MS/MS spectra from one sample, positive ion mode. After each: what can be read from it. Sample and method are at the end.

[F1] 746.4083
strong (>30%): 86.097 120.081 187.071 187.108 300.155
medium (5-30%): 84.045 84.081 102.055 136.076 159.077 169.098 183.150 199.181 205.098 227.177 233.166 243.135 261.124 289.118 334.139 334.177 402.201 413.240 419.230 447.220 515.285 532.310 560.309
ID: Fragments with one fitting formula: 169.098 C8H13N2O2+, 159.077 C6H11N2O3+, 136.076 C8H10NO+, 120.081 C8H10N+, 102.055 C4H8NO2+, 86.097 C5H12N+, 84.081 C5H10N+, 84.045 C4H6NO+. Retention 339 s.

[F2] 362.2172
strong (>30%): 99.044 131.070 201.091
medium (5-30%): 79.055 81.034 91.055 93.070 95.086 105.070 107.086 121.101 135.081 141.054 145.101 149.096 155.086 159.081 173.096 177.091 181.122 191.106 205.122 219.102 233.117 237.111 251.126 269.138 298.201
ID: Best ion formula, uncertain: C17H32NO7+. This ion alone may not settle the call. Retention 382 s.
Annotated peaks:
- 79.055 C6H7+
- 81.034 C5H5O+
- 91.055 C7H7+
- 93.070 C7H9+
- 95.086 C7H11+
- 99.044 C5H7O2+
- 105.070 C8H9+
- 107.086 C8H11+
- 131.070 C6H11O3+
- 135.081 C9H11O+
- 141.054 C7H9O3+
- 149.096 C10H13O+
- 155.086 C12H11+
- 159.081 C11H11O+
- 173.096 C12H13O+
- 177.091 C11H13O2+
- 181.122 C11H17O2+
- 191.106 C12H15O2+
- 233.117 C14H17O3+
- 269.138 C14H21O5+ (C3H11NO2 lost)
- 298.201 C16H28NO4+ (CH2O2 + H2O lost)

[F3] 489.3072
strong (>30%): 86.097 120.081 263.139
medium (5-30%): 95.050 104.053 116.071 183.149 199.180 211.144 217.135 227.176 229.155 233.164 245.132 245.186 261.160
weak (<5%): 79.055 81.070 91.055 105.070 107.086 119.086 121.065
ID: Ion C26H41N4O5+, likely [M+H]+ of C26H40N4O5; structure open. A better scan would help confirm this. Retention 348 s.
Annotated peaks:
- 79.055 C6H7+
- 81.070 C6H9+
- 86.097 C5H12N+
- 91.055 C7H7+
- 95.050 C6H7O+
- 105.070 C8H9+
- 107.086 C8H11+
- 116.071 C5H10NO2+
- 119.086 C9H11+
- 120.081 C8H10N+
- 121.065 C8H9O+
- 183.149 C10H19N2O+
- 199.180 C11H23N2O+
- 211.144 C11H19N2O2+
- 227.176 C12H23N2O2+
- 229.155 C11H21N2O3+
- 233.164 C14H21N2O+
- 245.132 C19H17+
- 245.186 C12H25N2O3+
- 261.160 C15H21N2O2+
- 263.139 C14H19N2O3+

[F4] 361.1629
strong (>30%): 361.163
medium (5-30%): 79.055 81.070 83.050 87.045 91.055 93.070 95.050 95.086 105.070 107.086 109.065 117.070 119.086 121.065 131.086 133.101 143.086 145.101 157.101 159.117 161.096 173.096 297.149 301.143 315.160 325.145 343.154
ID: Ion C20H25O6+, likely [M+H]+ of C20H24O6; structure open. Retention 382 s.
Annotated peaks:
- 79.055 C6H7+
- 81.070 C6H9+
- 83.050 C5H7O+
- 87.045 C4H7O2+
- 91.055 C7H7+
- 93.070 C7H9+
- 95.050 C6H7O+
- 95.086 C7H11+
- 105.070 C8H9+
- 107.086 C8H11+
- 109.065 C7H9O+
- 117.070 C9H9+
- 119.086 C9H11+
- 121.065 C8H9O+
- 143.086 C11H11+
- 157.101 C12H13+
- 159.117 C12H15+
- 161.096 C11H13O+
- 173.096 C12H13O+
- 297.149 C19H21O3+ (CH2O2 + H2O lost)
- 301.143 C18H21O4+ (C2H4O2 lost)
- 315.160 C19H23O4+ (CH2O2 lost)
- 325.145 C20H21O4+ (2 H2O lost)
- 343.154 C20H23O5+ (H2O lost)
- 361.163 C20H25O6+ (precursor)
Possible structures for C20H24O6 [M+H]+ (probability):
- Triptolide, CC(C)C12OC1C1OC13C1(C)CCC4=C(COC4=O)C1CC1OC13C2O (0.12)
- other (0.88)

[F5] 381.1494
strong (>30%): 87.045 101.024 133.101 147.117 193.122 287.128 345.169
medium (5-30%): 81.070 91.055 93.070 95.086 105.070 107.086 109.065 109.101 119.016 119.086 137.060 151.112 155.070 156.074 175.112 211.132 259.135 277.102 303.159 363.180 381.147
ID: Fragments with one fitting formula: 155.070 C8H11O3+, 151.112 C10H15O+, 147.117 C11H15+, 119.086 C9H11+, 109.101 C8H13+, 109.065 C7H9O+, 107.086 C8H11+, 105.070 C8H9+, 101.024 C4H5O3+, 95.086 C7H11+, 93.070 C7H9+, 91.055 C7H7+, 87.045 C4H7O2+, 81.070 C6H9+. Retention 380 s.

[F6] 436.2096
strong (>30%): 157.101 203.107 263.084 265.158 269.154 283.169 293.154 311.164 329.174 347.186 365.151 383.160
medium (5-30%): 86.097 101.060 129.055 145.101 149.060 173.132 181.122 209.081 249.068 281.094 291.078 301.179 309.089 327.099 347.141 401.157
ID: Probably not a sample metabolite as such: calcium adduct ion, CaC17H36N2O8+. Retention 362 s.

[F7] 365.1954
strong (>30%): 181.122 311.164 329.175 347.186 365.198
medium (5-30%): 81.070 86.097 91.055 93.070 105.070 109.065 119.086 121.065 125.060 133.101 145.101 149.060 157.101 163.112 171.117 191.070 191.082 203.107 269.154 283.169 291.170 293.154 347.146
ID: Neutral losses: H2O to 347.186, 2 H2O to 329.175, 3 H2O to 311.164. Fragments with one fitting formula: 171.117 C13H15+, 163.112 C11H15O+, 157.101 C12H13+, 125.060 C7H9O2+, 121.065 C8H9O+, 119.086 C9H11+, 109.065 C7H9O+, 105.070 C8H9+, 93.070 C7H9+, 91.055 C7H7+, 86.097 C5H12N+, 81.070 C6H9+. Retention 356 s.

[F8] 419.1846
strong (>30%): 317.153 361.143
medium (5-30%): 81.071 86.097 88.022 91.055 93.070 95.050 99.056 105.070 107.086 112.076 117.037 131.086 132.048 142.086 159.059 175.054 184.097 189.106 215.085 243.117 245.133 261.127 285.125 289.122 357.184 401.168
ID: Fragments with one fitting formula: 142.086 C7H12NO2+, 112.076 C6H10NO+, 107.086 C8H11+, 105.070 C8H9+, 99.056 C4H7N2O+, 95.050 C6H7O+, 93.070 C7H9+, 91.055 C7H7+, 86.097 C5H12N+, 81.071 C6H9+. Formula candidates: C18H31N2O7S+, score 0.45. Retention 371 s.

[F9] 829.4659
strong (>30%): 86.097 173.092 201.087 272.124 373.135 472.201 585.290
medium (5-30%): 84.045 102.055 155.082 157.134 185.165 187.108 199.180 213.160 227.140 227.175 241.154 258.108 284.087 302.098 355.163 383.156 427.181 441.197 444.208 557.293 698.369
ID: Ion C37H65N8O13+, likely [M+H]+ of C37H64N8O13; structure open. Retention 332 s.
Annotated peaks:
- 84.045 C4H6NO+
- 86.097 C5H12N+
- 102.055 C4H8NO2+
- 155.082 C7H11N2O2+
- 157.134 C8H17N2O+
- 173.092 C7H13N2O3+
- 185.165 C10H21N2O+
- 187.108 C8H15N2O3+
- 199.180 C11H23N2O+
- 201.087 C8H13N2O4+
- 213.160 C11H21N2O2+
- 227.140 C11H19N2O3+
- 227.175 C12H23N2O2+
- 241.154 C12H21N2O3+
- 258.108 C10H16N3O5+
- 272.124 C11H18N3O5+
- 284.087 C9H12N6O5+•
- 302.098 C11H16N3O7+
- 472.201 C14H30N7O11+

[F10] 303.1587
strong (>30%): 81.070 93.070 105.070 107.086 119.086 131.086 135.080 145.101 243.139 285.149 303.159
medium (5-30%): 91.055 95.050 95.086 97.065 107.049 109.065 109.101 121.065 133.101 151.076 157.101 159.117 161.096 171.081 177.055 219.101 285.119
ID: The ion is C18H23O4+. Retention 360 s.
Annotated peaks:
- 81.070 C6H9+
- 91.055 C7H7+
- 93.070 C7H9+
- 95.050 C6H7O+
- 95.086 C7H11+
- 97.065 C6H9O+
- 105.070 C8H9+
- 107.049 C7H7O+
- 107.086 C8H11+
- 109.065 C7H9O+
- 109.101 C8H13+
- 119.086 C9H11+
- 121.065 C8H9O+
- 135.080 C9H11O+
- 151.076 C9H11O2+
- 157.101 C12H13+
- 159.117 C12H15+
- 161.096 C11H13O+
- 171.081 C12H11O+
- 177.055 C10H9O3+
- 219.101 C13H15O3+ (C5H8O lost)
- 285.149 C18H21O3+ (H2O lost)
- 303.159 C18H23O4+ (precursor)

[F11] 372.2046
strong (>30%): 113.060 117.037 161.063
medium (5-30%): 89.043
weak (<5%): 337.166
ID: Fragments with one fitting formula: 113.060 C6H9O2+. Formula candidates: C15H34NO7S+, score 0.17. Retention 350 s.

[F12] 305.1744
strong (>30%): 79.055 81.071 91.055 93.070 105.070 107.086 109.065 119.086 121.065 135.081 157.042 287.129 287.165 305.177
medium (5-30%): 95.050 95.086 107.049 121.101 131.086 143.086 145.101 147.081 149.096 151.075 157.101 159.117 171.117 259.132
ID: The ion is C18H25O4+. Retention 344 s.
Annotated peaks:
- 79.055 C6H7+
- 81.071 C6H9+
- 91.055 C7H7+
- 93.070 C7H9+
- 95.050 C6H7O+
- 95.086 C7H11+
- 105.070 C8H9+
- 107.049 C7H7O+
- 107.086 C8H11+
- 109.065 C7H9O+
- 119.086 C9H11+
- 121.065 C8H9O+
- 135.081 C9H11O+
- 143.086 C11H11+
- 147.081 C10H11O+
- 149.096 C10H13O+
- 151.075 C9H11O2+
- 157.101 C12H13+
- 159.117 C12H15+
- 171.117 C13H15+
- 287.165 C18H23O3+ (H2O lost)
- 305.177 C18H25O4+ (precursor)

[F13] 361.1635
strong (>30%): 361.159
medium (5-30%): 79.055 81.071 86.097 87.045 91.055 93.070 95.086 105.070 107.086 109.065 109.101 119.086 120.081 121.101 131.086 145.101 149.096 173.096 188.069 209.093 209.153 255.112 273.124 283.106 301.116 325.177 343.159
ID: Fragments with one fitting formula: 120.081 C8H10N+, 119.086 C9H11+, 109.101 C8H13+, 109.065 C7H9O+, 107.086 C8H11+, 105.070 C8H9+, 95.086 C7H11+, 93.070 C7H9+, 91.055 C7H7+, 87.045 C4H7O2+, 86.097 C5H12N+, 81.071 C6H9+, 79.055 C6H7+. Retention 336 s.

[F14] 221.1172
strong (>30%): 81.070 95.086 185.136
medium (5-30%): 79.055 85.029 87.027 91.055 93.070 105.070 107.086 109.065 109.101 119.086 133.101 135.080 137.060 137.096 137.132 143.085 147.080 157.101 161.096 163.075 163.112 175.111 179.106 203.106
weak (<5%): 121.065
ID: Neutral losses: H2O to 203.106, C2H2O to 179.106, CH2O2 to 175.111, C2H4O2 to 161.096. Fragments with one fitting formula: 163.112 C11H15O+, 157.101 C12H13+, 143.085 C11H11+, 137.096 C9H13O+, 135.080 C9H11O+, 119.086 C9H11+, 109.101 C8H13+, 109.065 C7H9O+, 107.086 C8H11+, 105.070 C8H9+, 95.086 C7H11+, 93.070 C7H9+, 91.055 C7H7+, 85.029 C4H5O2+, 81.070 C6H9+, 79.055 C6H7+. Retention 354 s.

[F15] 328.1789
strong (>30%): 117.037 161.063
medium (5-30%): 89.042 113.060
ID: Fragments with one fitting formula: 113.060 C6H9O2+. Formula candidates: C13H30NO6S+, score 0.09. Retention 334 s.

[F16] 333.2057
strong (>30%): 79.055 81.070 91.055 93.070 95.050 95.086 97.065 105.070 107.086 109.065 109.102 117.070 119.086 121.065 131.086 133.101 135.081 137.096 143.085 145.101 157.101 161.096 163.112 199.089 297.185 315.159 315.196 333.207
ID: The ion is C20H29O4+. Retention 389 s.
Annotated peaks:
- 79.055 C6H7+
- 81.070 C6H9+
- 91.055 C7H7+
- 93.070 C7H9+
- 95.050 C6H7O+
- 95.086 C7H11+
- 97.065 C6H9O+
- 105.070 C8H9+
- 107.086 C8H11+
- 109.065 C7H9O+
- 109.102 C8H13+
- 117.070 C9H9+
- 119.086 C9H11+
- 121.065 C8H9O+
- 135.081 C9H11O+
- 137.096 C9H13O+
- 143.085 C11H11+
- 157.101 C12H13+
- 161.096 C11H13O+
- 163.112 C11H15O+
- 297.185 C20H25O2+ (2 H2O lost)
- 315.196 C20H27O3+ (H2O lost)
- 333.207 C20H29O4+ (precursor)

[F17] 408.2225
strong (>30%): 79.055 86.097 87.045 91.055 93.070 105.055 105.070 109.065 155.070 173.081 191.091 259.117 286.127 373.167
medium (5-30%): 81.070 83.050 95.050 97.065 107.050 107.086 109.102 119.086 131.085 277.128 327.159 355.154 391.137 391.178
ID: Best ion formula, uncertain: C18H34NO9+. Retention 367 s.
Annotated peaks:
- 79.055 C6H7+
- 81.070 C6H9+
- 83.050 C5H7O+
- 87.045 C4H7O2+
- 91.055 C7H7+
- 93.070 C7H9+
- 95.050 C6H7O+
- 97.065 C6H9O+
- 105.055 C4H9O3+
- 105.070 C8H9+
- 107.050 C7H7O+
- 107.086 C8H11+
- 109.065 C7H9O+
- 109.102 C8H13+
- 119.086 C9H11+
- 155.070 C8H11O3+
- 173.081 C8H13O4+
- 191.091 C8H15O5+
- 259.117 C12H19O6+
- 277.128 C12H21O7+

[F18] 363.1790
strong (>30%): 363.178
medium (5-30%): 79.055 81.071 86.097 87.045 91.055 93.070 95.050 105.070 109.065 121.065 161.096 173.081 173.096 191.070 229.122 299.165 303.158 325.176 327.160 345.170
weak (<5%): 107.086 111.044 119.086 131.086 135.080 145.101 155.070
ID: Neutral losses: H2O to 345.170, 2 H2O to 327.160, C2H4O2 to 303.158. Fragments with one fitting formula: 155.070 C8H11O3+, 135.080 C9H11O+, 121.065 C8H9O+, 119.086 C9H11+, 111.044 C6H7O2+, 109.065 C7H9O+, 107.086 C8H11+, 105.070 C8H9+, 95.050 C6H7O+, 93.070 C7H9+, 91.055 C7H7+, 87.045 C4H7O2+, 86.097 C5H12N+, 81.071 C6H9+. Retention 338 s.

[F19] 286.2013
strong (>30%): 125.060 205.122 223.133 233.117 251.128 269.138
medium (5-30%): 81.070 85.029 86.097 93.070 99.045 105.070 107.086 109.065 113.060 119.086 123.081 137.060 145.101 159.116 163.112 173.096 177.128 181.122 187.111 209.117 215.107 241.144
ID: Best ion formula, uncertain: C15H28NO4+. Retention 328 s.
Annotated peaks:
- 81.070 C6H9+
- 85.029 C4H5O2+
- 93.070 C7H9+
- 99.045 C5H7O2+
- 105.070 C8H9+
- 107.086 C8H11+
- 109.065 C7H9O+
- 113.060 C6H9O2+
- 119.086 C9H11+
- 123.081 C8H11O+
- 125.060 C7H9O2+
- 137.060 C8H9O2+
- 159.116 C12H15+
- 173.096 C12H13O+
- 177.128 C12H17O+
- 181.122 C11H17O2+
- 187.111 C13H15O+ (C2H13NO3 lost)
- 205.122 C13H17O2+ (C2H11NO2 lost)
- 209.117 C12H17O3+ (C3H11NO lost)
- 223.133 C13H19O3+ (C2H9NO lost)
- 241.144 C13H21O4+ (C2H7N lost)

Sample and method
Source given for the study: environmental samples
Instrument: Q Exactive
Preparation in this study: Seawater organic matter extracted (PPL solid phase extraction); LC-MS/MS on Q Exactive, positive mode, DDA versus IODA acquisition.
Material: seawater dissolved organic matter
Method: IODA acquisition, positive mode
Dataset: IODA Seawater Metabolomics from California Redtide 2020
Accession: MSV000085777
